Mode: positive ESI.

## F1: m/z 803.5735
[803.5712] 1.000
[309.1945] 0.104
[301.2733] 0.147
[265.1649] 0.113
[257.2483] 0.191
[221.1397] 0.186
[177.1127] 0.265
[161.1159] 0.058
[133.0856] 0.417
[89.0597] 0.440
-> [M+H]+ of C40H82O15; a weak lead is CCCCCCCCCCCCOCCOCCOCCOCCOCCOCCOCCOCCOCCOCCOCCOCCOCCOCCO or something close to it. Observed at 6.4 min.
Ranked candidates for C40H82O15 [M+H]+: CCCCCCCCCCCCOCCOCCOCCOCCOCCOCCOCCOCCOCCOCCOCCOCCOCCOCCO, p=38%; not listed, p=62%
Annotated peaks: m/z 803.5712 precursor; m/z 301.2733 C18H37O3+; m/z 265.1649 C12H25O6+; m/z 161.1159 C8H17O3+; m/z 133.0856 C6H13O3+; m/z 89.0597 C4H9O2+

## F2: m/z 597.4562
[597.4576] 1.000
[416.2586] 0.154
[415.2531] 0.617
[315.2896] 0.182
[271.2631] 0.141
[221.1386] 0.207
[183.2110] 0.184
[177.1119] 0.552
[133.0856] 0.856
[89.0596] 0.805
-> Ion C31H65O10+, likely [M+H]+ of C31H64O10; structure open. Observed at 6.6 min.
Ranked candidates for C31H64O10 [M+H]+: CCCCCCCCCCCCCOCCOCCOCCOCCOCCOCCOCCOCCOCCO, p=35%; CCCCCCCCCCC(C)COCCOCCOCCOCCOCCOCCOCCOCCOCCO, p=4%; CC(C)CCCCCCCCCCOCCOCCOCCOCCOCCOCCOCCOCCOCCO, p=4%; CCCCCCCC(CCCCC)OCCOCCOCCOCCOCCOCCOCCOCCOCCO, p=3%; not listed, p=54%
Annotated peaks: m/z 597.4576 precursor; m/z 415.2531 C18H39O10+; m/z 315.2896 C19H39O3+; m/z 271.2631 C17H35O2+; m/z 221.1386 C10H21O5+; m/z 183.2110 C13H27+; m/z 133.0856 C6H13O3+; m/z 89.0596 C4H9O2+

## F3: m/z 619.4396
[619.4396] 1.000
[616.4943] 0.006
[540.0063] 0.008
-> Best ion formula, uncertain: C31H64NaO10+. Another ion of the same compound would help confirm this. Observed at 6.5 min.

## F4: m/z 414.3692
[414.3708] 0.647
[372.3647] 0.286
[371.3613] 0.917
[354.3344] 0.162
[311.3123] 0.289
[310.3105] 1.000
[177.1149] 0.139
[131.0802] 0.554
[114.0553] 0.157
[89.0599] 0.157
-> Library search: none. No formula scored well. Low-mass fragments fit 114.0553 C5H8NO2+, 89.0599 C4H9O2+. Possible markers: 89.0599 (polyethylene glycol unit). Observed at 6.9 min.

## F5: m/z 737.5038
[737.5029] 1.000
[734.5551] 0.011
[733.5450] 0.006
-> Best ion formula, uncertain: C36H74NaO13+. A better scan would help confirm this. Observed at 6.4 min.

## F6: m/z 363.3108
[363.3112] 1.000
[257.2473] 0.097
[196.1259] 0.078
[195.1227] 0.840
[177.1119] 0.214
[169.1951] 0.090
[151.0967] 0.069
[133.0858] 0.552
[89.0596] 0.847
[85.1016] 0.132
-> [M+H]+ of C20H42O5; a weak lead is 3,6,9,12-Tetraoxatetracosan-1-ol, CCCCCCCCCCCCOCCOCCOCCOCCO or something close to it. Observed at 6.5 min.
Ranked candidates for C20H42O5 [M+H]+: 3,6,9,12-Tetraoxatetracosan-1-ol, CCCCCCCCCCCCOCCOCCOCCOCCO, p=41%; not listed, p=59%
Annotated peaks: m/z 363.3112 precursor; m/z 257.2473 C16H33O2+; m/z 195.1227 C8H19O5+; m/z 169.1951 C12H25+; m/z 151.0967 C6H15O4+; m/z 85.1016 C6H13+

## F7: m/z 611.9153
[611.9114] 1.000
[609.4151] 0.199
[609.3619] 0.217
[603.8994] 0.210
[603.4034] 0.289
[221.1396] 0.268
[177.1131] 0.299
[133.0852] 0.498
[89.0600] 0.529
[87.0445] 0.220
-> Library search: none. No formula scored well. Low-mass fragments fit 89.0600 C4H9O2+, 87.0445 C4H7O2+. Possible markers: 89.0600 (polyethylene glycol unit). Observed at 6.9 min.

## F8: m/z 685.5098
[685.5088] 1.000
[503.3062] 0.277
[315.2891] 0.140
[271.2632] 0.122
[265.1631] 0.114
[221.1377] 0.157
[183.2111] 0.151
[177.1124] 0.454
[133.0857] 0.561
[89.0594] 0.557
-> [M+H]+ of C35H72O12; a weak lead is CCCCCCCCCCCCCOCCOCCOCCOCCOCCOCCOCCOCCOCCOCCOCCO or something close to it. Class: Organooxygen compounds. Observed at 6.5 min.
Ranked candidates for C35H72O12 [M+H]+: CCCCCCCCCCCCCOCCOCCOCCOCCOCCOCCOCCOCCOCCOCCOCCO, p=37%; CC(C)CCCCCCCCCCOCCOCCOCCOCCOCCOCCOCCOCCOCCOCCOCCO, p=4%; not listed, p=59%
Annotated peaks: m/z 685.5088 precursor; m/z 503.3062 C22H47O12+; m/z 315.2891 C19H39O3+; m/z 271.2632 C17H35O2+; m/z 265.1631 C12H25O6+; m/z 221.1377 C10H21O5+; m/z 183.2111 C13H27+; m/z 133.0857 C6H13O3+; m/z 89.0594 C4H9O2+

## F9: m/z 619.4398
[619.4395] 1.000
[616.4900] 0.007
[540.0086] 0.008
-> Ion formula C31H64NaO10+; adduct and structure open. Another ion of the same compound would help confirm this. Observed at 6.6 min.

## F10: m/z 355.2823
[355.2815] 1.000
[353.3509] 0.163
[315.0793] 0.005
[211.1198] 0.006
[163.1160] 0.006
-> Best ion formula, uncertain: C21H39O4+. A better scan would help confirm this. Observed at 6.8 min.

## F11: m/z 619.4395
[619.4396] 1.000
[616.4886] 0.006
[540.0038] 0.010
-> Best ion formula, uncertain: C31H64NaO10+. Another ion of the same compound would help confirm this. Observed at 6.5 min.

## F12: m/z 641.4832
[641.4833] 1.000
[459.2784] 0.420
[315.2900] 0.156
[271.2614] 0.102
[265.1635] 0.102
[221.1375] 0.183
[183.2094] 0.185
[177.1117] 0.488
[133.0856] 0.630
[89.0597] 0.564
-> [M+H]+ of C33H68O11; a weak lead is C13-Alcohol-10-ethoxylate, CCCCCCCCCCCCCOCCOCCOCCOCCOCCOCCOCCOCCOCCOCCO or something close to it. Observed at 6.6 min.
Ranked candidates for C33H68O11 [M+H]+: C13-Alcohol-10-ethoxylate, CCCCCCCCCCCCCOCCOCCOCCOCCOCCOCCOCCOCCOCCOCCO, p=34%; CC(C)CCCCCCCCCCOCCOCCOCCOCCOCCOCCOCCOCCOCCOCCO, p=3%; not listed, p=63%
Annotated peaks: m/z 641.4833 precursor; m/z 459.2784 C20H43O11+; m/z 315.2900 C19H39O3+; m/z 271.2614 C17H35O2+; m/z 265.1635 C12H25O6+; m/z 221.1375 C10H21O5+; m/z 183.2094 C13H27+; m/z 133.0856 C6H13O3+; m/z 89.0597 C4H9O2+

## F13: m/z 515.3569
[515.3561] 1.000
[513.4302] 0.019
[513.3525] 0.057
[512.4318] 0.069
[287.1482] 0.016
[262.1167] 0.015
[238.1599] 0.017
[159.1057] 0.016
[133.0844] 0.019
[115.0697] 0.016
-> Best ion formula, uncertain: C26H52NaO8+. A better scan would help confirm this. Observed at 6.8 min.

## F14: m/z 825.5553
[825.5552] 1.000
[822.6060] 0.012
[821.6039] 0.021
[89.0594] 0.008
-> Best ion formula, uncertain: C40H82NaO15+. Another ion of the same compound would help confirm this. Observed at 6.4 min.

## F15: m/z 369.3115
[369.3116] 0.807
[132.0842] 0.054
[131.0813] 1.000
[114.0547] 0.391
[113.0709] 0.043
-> Ion C21H41N2O3+, likely [M+H]+ of C21H40N2O3; structure open. Observed at 6.7 min.
Ranked candidates for C21H40N2O3 [M+H]+: CCCCCCCCCCCCCCCC(=O)NCCN1CCOC1=O (in silico), p=19%; not listed, p=81%
Annotated peaks: m/z 369.3116 precursor; m/z 131.0813 C5H11N2O2+; m/z 114.0547 C5H8NO2+; m/z 113.0709 C5H9N2O+

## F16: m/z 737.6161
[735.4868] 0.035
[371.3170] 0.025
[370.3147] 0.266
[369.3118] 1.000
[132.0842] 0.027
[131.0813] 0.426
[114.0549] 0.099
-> Best ion formula, uncertain: C42H81N4O6+. Observed at 6.7 min.
Annotated peaks: m/z 369.3118 C21H41N2O3+; m/z 131.0813 C5H11N2O2+; m/z 114.0549 C5H8NO2+

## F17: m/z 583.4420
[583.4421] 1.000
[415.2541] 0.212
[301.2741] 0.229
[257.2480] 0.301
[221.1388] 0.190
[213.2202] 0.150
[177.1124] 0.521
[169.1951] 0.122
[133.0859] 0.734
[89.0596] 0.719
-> [M+H]+ of C30H62O10; a weak lead is Polidocanol, CCCCCCCCCCCCOCCOCCOCCOCCOCCOCCOCCOCCOCCO or something close to it. Class: Organooxygen compounds. Observed at 6.4 min.
Ranked candidates for C30H62O10 [M+H]+: Polidocanol, CCCCCCCCCCCCOCCOCCOCCOCCOCCOCCOCCOCCOCCO, p=58%; not listed, p=42%
Annotated peaks: m/z 583.4421 precursor; m/z 415.2541 C18H39O10+; m/z 301.2741 C18H37O3+; m/z 257.2480 C16H33O2+; m/z 221.1388 C10H21O5+; m/z 213.2202 C14H29O+; m/z 169.1951 C12H25+; m/z 133.0859 C6H13O3+; m/z 89.0596 C4H9O2+

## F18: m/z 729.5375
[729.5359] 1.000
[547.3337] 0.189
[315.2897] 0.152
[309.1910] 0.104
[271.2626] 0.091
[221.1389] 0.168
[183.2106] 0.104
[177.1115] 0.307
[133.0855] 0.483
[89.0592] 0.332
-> [M+H]+ of C37H76O13; a weak lead is CCCCCCCCCCCCCOCCOCCOCCOCCOCCOCCOCCOCCOCCOCCOCCOCCO or something close to it. Observed at 6.5 min.
Ranked candidates for C37H76O13 [M+H]+: CCCCCCCCCCCCCOCCOCCOCCOCCOCCOCCOCCOCCOCCOCCOCCOCCO, p=36%; CC(C)CCCCCCCCCCOCCOCCOCCOCCOCCOCCOCCOCCOCCOCCOCCOCCO, p=6%; CCCCCCC(CCCCC)COCCOCCOCCOCCOCCOCCOCCOCCOCCOCCOCCOCCO, p=5%; CCCCCCCC(CCCCC)OCCOCCOCCOCCOCCOCCOCCOCCOCCOCCOCCOCCO, p=4%; not listed, p=49%
Annotated peaks: m/z 729.5359 precursor; m/z 547.3337 C24H51O13+; m/z 315.2897 C19H39O3+; m/z 309.1910 C14H29O7+; m/z 271.2626 C17H35O2+; m/z 221.1389 C10H21O5+; m/z 183.2106 C13H27+; m/z 133.0855 C6H13O3+; m/z 89.0592 C4H9O2+

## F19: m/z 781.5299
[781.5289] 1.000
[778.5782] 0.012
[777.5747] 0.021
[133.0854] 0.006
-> Best ion formula, uncertain: C38H78NaO14+. Another ion of the same compound would help confirm this. Observed at 6.4 min.

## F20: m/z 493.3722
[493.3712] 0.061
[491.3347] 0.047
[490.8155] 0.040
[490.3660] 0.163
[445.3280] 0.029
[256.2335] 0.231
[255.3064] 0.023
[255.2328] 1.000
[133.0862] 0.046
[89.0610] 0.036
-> Best ion formula, uncertain: C26H53O8+. A better scan would help confirm this. Observed at 6.8 min.

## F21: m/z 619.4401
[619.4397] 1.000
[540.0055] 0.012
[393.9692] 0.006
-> Best ion formula, uncertain: C31H64NaO10+. Another ion of the same compound would help confirm this. Observed at 6.5 min.

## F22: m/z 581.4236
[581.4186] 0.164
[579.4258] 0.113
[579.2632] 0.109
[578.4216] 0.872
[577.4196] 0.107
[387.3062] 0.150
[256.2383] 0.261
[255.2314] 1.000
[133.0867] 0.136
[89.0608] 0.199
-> Best ion formula, uncertain: C30H61O10+. A better scan would help confirm this. Observed at 6.8 min.

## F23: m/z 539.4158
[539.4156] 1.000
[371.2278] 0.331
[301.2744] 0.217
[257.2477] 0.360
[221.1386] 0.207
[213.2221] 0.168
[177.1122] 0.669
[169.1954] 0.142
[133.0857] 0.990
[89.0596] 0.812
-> [M+H]+ of C28H58O9; a weak lead is Octaethylene glycol monododecyl ether, CCCCCCCCCCCCOCCOCCOCCOCCOCCOCCOCCOCCO or something close to it. Class: Organooxygen compounds. Observed at 6.4 min.
Ranked candidates for C28H58O9 [M+H]+: Octaethylene glycol monododecyl ether, CCCCCCCCCCCCOCCOCCOCCOCCOCCOCCOCCOCCO, p=51%; not listed, p=49%
Annotated peaks: m/z 539.4156 precursor; m/z 371.2278 C16H35O9+; m/z 301.2744 C18H37O3+; m/z 257.2477 C16H33O2+; m/z 221.1386 C10H21O5+; m/z 169.1954 C12H25+; m/z 133.0857 C6H13O3+; m/z 89.0596 C4H9O2+

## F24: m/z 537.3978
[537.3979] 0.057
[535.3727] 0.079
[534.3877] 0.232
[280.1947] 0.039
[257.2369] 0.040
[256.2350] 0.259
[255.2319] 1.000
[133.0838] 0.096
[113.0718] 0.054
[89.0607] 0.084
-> Best ion formula, uncertain: C28H57O9+. A better scan would help confirm this. Observed at 6.8 min.
Ranked candidates for C28H56O9 [M+H]+: CCCCCCCCCCCCCC(=O)OCCOCCOCCOCCOCCOCCOCCO, p=14%; CCCCCCC=CCCCCOCCOCCOCCOCCOCCOCCOCCOCCO, p=8%; not listed, p=78%
Annotated peaks: m/z 537.3979 precursor; m/z 255.2319 C16H31O2+

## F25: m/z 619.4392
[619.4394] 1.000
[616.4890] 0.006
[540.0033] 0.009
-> Ion formula C31H64NaO10+; adduct and structure open. Another ion of the same compound would help confirm this. Observed at 6.6 min.

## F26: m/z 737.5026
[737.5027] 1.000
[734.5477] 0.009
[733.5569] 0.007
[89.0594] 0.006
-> Best ion formula, uncertain: C36H74NaO13+. A better scan would help confirm this. Observed at 6.4 min.

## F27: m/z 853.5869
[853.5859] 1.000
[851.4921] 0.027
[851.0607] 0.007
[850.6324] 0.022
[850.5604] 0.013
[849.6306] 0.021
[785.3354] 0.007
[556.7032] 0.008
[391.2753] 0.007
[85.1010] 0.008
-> Best ion formula, uncertain: C42H86NaO15+. Another ion of the same compound would help confirm this. Observed at 6.9 min.

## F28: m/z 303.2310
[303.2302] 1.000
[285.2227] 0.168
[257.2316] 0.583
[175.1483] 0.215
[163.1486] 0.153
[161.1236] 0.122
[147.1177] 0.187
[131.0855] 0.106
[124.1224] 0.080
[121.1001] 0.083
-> Ion formula C20H31O2+; adduct and structure open. Observed at 6.8 min.

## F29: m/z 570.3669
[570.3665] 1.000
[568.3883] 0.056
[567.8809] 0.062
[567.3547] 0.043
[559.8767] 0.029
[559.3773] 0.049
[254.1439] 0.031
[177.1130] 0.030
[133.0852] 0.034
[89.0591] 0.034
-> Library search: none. No formula scored well. Low-mass fragments fit 89.0591 C4H9O2+. Possible markers: 89.0591 (polyethylene glycol unit). Observed at 6.9 min.

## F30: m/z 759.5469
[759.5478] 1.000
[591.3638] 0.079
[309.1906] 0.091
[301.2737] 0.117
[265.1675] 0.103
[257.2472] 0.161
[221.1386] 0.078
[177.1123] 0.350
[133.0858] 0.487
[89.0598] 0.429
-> [M+H]+ of C38H78O14; a weak lead is CCCCCCCCCCCCOCCOCCOCCOCCOCCOCCOCCOCCOCCOCCOCCOCCOCCO or something close to it. Observed at 6.4 min.
Ranked candidates for C38H78O14 [M+H]+: CCCCCCCCCCCCOCCOCCOCCOCCOCCOCCOCCOCCOCCOCCOCCOCCOCCO, p=38%; not listed, p=62%
Annotated peaks: m/z 759.5478 precursor; m/z 309.1906 C14H29O7+; m/z 301.2737 C18H37O3+; m/z 257.2472 C16H33O2+; m/z 221.1386 C10H21O5+; m/z 133.0858 C6H13O3+; m/z 89.0598 C4H9O2+
